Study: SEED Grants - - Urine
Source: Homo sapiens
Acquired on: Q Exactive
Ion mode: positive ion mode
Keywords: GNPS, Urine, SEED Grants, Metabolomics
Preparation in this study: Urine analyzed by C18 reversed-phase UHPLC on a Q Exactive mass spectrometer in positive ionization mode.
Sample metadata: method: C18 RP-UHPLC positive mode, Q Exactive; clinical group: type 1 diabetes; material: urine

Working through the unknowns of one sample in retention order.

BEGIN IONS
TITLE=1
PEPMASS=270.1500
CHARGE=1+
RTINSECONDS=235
55.055 33
67.054 31
69.070 25
79.054 52 C6H7+
81.070 92 C6H9+
91.054 184 C7H7+
93.070 110 C7H9+
95.085 37
105.070 323 C8H9+
107.086 42 C8H11+
109.065 39
119.085 225 C9H11+
129.070 54 C10H9+
131.085 81 C10H11+
133.065 62 C9H9O+
133.101 999 C10H13+
134.104 47
145.101 24
147.080 39
147.117 264 C11H15+
151.075 59 C9H11O2+
157.101 66 C12H13+
175.112 230 C12H15O+
189.127 26
193.122 128 C12H17O2+
207.137 33
217.122 31
235.133 28
END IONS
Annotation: Ion formula probably C17H20NO2+. This ion alone may not settle the call. Estimated probability 0.66.

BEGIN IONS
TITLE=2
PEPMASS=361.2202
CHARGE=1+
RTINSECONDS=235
60.081 135
67.055 76 C5H7+
69.070 145 C5H9+
71.086 80 C5H11+
81.070 165 C6H9+
83.085 102 C6H11+
85.028 999 C4H5O2+
93.070 96 C7H9+
95.085 138 C7H11+
97.101 168 C7H13+
107.085 132 C8H11+
111.117 168 C8H15+
119.085 84 C9H11+
121.065 96 C8H9O+
121.101 150 C9H13+
123.117 103 C9H15+
131.086 76 C10H11+
135.080 97 C9H11O+
167.143 82 C11H19O+
173.132 82 C13H17+
201.128 153
219.138 245
227.127 105 C12H19O4+
237.148 182
255.159 343 C14H23O4+
271.168 81 C18H23O2+
289.179 208 C18H25O3+
307.189 110 C18H27O4+
END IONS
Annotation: Ion formula probably C18H33O7+. This scan alone may not settle the call. Estimated probability 0.89.

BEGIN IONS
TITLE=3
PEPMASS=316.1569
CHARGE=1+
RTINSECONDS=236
67.054 102 C5H7+
79.054 108 C6H7+
81.070 112 C6H9+
84.044 293 C4H6NO+
85.028 278 C4H5O2+
86.032 93
88.039 230 C3H6NO2+
93.070 310 C7H9+
95.085 95 C7H11+
105.070 57 C8H9+
107.085 296 C8H11+
109.101 62 C8H13+
119.086 64 C9H11+
121.101 53 C9H13+
122.027 173 C3H8NO2S+
127.021 67 C6H7OS+
130.050 999 C5H8NO3+
133.101 120 C10H13+
135.117 780 C10H15+
145.032 48 C6H9O2S+
149.059 58 C9H9O2+
164.037 102 C5H10NO3S+
167.089 117 C10H15S+
169.103 58
185.099 109 C10H17OS+
251.164 55 C15H23O3+
261.147 67
279.159 83
END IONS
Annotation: Ion formula probably C15H26NO4S+. This spectrum alone may not be enough to confirm it. Estimated probability 0.51.

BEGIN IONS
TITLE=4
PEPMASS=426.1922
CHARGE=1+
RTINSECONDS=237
59.050 87 C3H7O+
81.070 133 C6H9+
95.085 84 C7H11+
97.101 95 C7H13+
104.107 137 C5H14NO+
107.085 84 C8H11+
114.066 268
121.101 85 C9H13+
125.096 87 C8H13O+
126.022 99 C2H8NO3S+
131.070 127 C6H11O3+
133.101 125 C10H13+
141.070 340 C11H9+
145.101 78 C11H13+
149.096 103 C10H13O+
155.085 97 C12H11+
165.091 999 C10H13O2+
177.091 105 C11H13O2+
189.090 92 C12H13O2+
191.106 114 C12H15O2+
197.132 320 C15H17+
203.106 148 C13H15O2+
232.162 89
249.144 138
251.126 197
251.163 154
283.169 121 C19H23O2+
301.178 263 C19H25O3+
END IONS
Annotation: Ion formula probably C21H32NO6S+. This scan alone may not settle the call. Estimated probability 0.80.

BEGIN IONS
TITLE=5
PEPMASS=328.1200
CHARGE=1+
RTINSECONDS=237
61.040 55
81.070 110 C6H9+
85.028 999 C4H5O2+
86.032 279
95.085 68 C7H11+
105.070 57 C8H9+
107.085 60 C8H11+
119.086 56 C9H11+
121.065 56 C8H9O+
123.116 56 C9H15+
131.085 90 C10H11+
145.100 93 C11H13+
165.091 115 C10H13O2+
166.094 121
169.101 58 C13H13+
173.096 77 C12H13O+
183.101 339 C10H15O3+
184.105 408
185.062 70 C9H13O2S+
187.111 123 C13H15O+
189.127 83 C13H17O+
191.106 123 C12H15O2+
205.122 65 C13H17O2+
215.107 165 C14H15O2+
233.117 204 C14H17O3+
251.127 80 C14H19O4+
268.125 135
328.120 108 C15H22NO5S+ (precursor)
END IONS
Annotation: Ion formula probably C15H22NO5S+. This scan alone may not settle the call. Estimated probability 0.82.

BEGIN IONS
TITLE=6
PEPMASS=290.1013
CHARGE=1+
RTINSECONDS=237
77.006 144
81.070 21
94.032 123
115.054 49 C9H7+
143.049 59 C10H7O+
171.044 71 C11H7O2+
173.059 40 C11H9O2+
201.054 999 C12H9O3+
202.058 53
END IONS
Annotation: Ion formula probably C15H16NO5+. Class: Carboxylic acids and derivatives. Estimated probability 0.75.

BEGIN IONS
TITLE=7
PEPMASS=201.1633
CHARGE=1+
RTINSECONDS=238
55.055 44 C4H7+
76.039 60
79.054 52 C6H7+
81.070 104 C6H9+
91.054 50 C7H7+
93.070 206 C7H9+
95.085 127 C7H11+
105.070 213 C8H9+
107.085 173 C8H11+
109.101 102 C8H13+
114.128 434
116.975 158
117.070 47 C9H9+
119.085 193 C9H11+
121.101 56 C9H13+
131.085 326 C10H11+
132.969 600
133.101 65 C10H13+
134.985 74
137.096 97
145.101 490 C11H13+
150.980 300
159.117 288 C12H15+
160.133 61
160.964 162
173.132 110 C13H17+
178.975 191
201.163 999 C15H21+ (precursor)
END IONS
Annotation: Composition C15H21+; not identified further. Estimated probability 0.98.

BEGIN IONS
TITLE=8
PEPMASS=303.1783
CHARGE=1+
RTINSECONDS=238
57.070 41 C4H9+
60.081 82
61.040 69
71.086 67 C5H11+
81.070 59 C6H9+
85.028 999 C4H5O2+
86.032 73
93.070 70 C7H9+
95.085 47 C7H11+
105.070 47 C8H9+
107.085 43 C8H11+
119.085 66 C9H11+
121.101 60 C9H13+
123.117 53 C9H15+
133.101 46 C10H13+
135.117 42 C10H15+
175.148 69 C13H19+
177.127 44 C12H17O+
185.132 159 C14H17+
203.143 236 C14H19O+
221.153 266 C14H21O2+
231.138 110 C15H19O2+
243.159 105 C13H23O4+
249.148 597 C15H21O3+
249.184 63
250.151 47
267.159 385 C15H23O4+
303.181 55 C15H27O6+ (precursor)
END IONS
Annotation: Ion formula probably C15H27O6+. This ion alone may not settle the call. Estimated probability 0.50.

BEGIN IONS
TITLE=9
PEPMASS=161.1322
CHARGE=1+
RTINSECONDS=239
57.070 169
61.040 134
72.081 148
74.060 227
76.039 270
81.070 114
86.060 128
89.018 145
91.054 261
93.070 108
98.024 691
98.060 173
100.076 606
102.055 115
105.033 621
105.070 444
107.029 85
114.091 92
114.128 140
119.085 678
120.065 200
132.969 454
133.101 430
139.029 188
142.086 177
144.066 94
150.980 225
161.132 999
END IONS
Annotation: Composition C12H17+; not identified further. This scan alone may not settle the call. Some main peaks are unassigned, so the spectrum may be mixed.

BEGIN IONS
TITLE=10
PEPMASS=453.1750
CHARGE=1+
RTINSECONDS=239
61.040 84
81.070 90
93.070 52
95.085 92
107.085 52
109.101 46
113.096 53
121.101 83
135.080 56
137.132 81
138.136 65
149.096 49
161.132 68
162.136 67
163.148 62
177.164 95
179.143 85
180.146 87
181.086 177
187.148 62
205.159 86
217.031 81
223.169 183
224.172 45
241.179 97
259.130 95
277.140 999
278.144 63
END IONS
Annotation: Composition C22H29O10+; not identified further. This scan alone may not settle the call. Some main peaks are unassigned, so the spectrum may be mixed.

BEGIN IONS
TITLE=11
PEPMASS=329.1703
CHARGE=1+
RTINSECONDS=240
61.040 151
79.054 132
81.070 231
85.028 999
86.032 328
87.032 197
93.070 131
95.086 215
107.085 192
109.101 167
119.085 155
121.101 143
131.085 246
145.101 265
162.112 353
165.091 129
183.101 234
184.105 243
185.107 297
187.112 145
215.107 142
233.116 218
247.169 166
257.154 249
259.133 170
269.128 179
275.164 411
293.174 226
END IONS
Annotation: Low-mass fragments fit 162.112 C7H16NO3+, 145.101 C11H13+, 131.085 C10H11+, 121.101 C9H13+, 119.085 C9H11+, 109.101 C8H13+, 107.085 C8H11+, 95.086 C7H11+, 93.070 C7H9+, 85.028 C4H5O2+, 81.070 C6H9+, 79.054 C6H7+.

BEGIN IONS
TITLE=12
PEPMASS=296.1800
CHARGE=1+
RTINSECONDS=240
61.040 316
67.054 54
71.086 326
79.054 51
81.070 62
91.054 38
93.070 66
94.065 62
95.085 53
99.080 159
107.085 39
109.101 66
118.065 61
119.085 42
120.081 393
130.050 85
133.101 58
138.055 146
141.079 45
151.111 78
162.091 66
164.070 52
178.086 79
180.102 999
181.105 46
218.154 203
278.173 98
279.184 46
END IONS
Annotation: Low-mass fragments fit 133.101 C10H13+, 120.081 C8H10N+, 118.065 C8H8N+, 109.101 C8H13+, 99.080 C6H11O+, 95.085 C7H11+, 94.065 C6H8N+, 93.070 C7H9+, 81.070 C6H9+, 79.054 C6H7+, 71.086 C5H11+, 67.054 C5H7+.

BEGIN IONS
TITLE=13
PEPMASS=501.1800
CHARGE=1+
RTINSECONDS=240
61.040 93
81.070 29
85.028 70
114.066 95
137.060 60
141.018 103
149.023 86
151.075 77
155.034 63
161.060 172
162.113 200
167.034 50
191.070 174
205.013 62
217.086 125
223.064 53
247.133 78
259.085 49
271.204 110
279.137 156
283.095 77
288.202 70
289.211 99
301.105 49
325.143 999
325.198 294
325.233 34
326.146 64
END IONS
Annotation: Low-mass fragments fit 162.113 C7H16NO3+, 85.028 C4H5O2+.

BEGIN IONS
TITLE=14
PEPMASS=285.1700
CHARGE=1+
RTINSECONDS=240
55.055 112 C4H7+
61.040 137
67.055 151 C5H7+
79.054 124 C6H7+
81.070 268 C6H9+
85.028 999 C4H5O2+
93.070 247 C7H9+
95.085 230 C7H11+
105.070 176 C8H9+
107.085 154 C8H11+
109.101 191 C8H13+
119.085 270 C9H11+
121.101 123 C9H13+
123.080 117 C8H11O+
131.086 110 C10H11+
133.101 250 C10H13+
147.080 114 C10H11O+
147.117 139 C11H15+
159.117 111 C12H15+
161.133 139 C12H17+
175.148 228 C13H19+
177.128 128 C12H17O+
185.132 261 C14H17+
203.143 388 C14H19O+
221.154 398 C14H21O2+
231.138 115 C15H19O2+
249.148 497 C15H21O3+
249.185 116
END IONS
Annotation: Ion formula probably C15H25O5+. Estimated probability 0.78.

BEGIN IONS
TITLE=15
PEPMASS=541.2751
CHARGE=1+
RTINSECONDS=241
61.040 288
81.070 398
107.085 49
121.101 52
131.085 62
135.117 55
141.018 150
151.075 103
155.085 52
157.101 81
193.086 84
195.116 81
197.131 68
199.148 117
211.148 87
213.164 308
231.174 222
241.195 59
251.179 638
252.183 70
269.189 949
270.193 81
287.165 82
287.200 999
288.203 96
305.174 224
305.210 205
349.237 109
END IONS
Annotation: Low-mass fragments fit 157.101 C12H13+, 155.085 C12H11+, 135.117 C10H15+, 131.085 C10H11+, 121.101 C9H13+, 81.070 C6H9+. Candidate ion formulas, none certain: C26H41N2O10+ (100% of fragment height); C27H45N2O5S2+ (100% of fragment height).
